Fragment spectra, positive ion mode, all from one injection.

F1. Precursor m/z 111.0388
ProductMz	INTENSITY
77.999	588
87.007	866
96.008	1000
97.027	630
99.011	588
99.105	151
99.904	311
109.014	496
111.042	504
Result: No confident match or formula. RT 48 s.

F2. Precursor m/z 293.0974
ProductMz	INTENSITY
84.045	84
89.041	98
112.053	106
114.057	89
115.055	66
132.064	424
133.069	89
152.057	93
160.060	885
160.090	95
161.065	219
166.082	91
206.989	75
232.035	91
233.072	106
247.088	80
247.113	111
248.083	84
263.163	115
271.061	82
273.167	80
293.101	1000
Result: Low-mass fragments fit 132.064 C5H10NO3+, 115.055 C9H7+, 84.045 C4H6NO+. RT 51 s.

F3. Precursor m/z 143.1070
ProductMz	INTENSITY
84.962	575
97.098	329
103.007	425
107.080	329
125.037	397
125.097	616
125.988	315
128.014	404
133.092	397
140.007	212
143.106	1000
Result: Likely formula C8H14O2 ([M+H]+, ion C8H15O2+). Much of the strong signal is not assigned to this ion. RT 58 s.

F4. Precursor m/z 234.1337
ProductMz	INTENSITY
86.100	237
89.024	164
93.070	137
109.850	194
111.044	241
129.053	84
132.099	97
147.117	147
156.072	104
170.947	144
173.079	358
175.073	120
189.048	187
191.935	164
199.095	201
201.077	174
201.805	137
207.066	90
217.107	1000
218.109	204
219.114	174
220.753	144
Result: Composition C10H20NO5+; not identified further. RT 64 s.

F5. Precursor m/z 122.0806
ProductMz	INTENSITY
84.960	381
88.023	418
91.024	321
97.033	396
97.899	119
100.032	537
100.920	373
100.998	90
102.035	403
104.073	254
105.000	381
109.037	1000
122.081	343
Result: Ion formula probably C4H12NO3+. This scan alone may not settle the call. Much of the strong signal is not assigned to this ion. RT 74 s.

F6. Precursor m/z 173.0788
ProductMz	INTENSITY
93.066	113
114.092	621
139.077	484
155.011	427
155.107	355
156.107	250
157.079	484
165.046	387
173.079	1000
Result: Not annotated. RT 75 s.

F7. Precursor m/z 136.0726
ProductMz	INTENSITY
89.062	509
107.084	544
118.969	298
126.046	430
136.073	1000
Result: Ion formula probably C6H11NNaO+. This ion alone may not settle the call. RT 84 s.

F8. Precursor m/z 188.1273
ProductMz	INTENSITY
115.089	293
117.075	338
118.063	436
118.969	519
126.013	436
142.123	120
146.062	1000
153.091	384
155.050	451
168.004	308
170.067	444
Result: Neutral losses: H2O + NH3 to 153.091, CH2O2 to 142.123. RT 100 s.

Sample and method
Species named by the depositors: Homo sapiens
Acquired on: maXis
Preparation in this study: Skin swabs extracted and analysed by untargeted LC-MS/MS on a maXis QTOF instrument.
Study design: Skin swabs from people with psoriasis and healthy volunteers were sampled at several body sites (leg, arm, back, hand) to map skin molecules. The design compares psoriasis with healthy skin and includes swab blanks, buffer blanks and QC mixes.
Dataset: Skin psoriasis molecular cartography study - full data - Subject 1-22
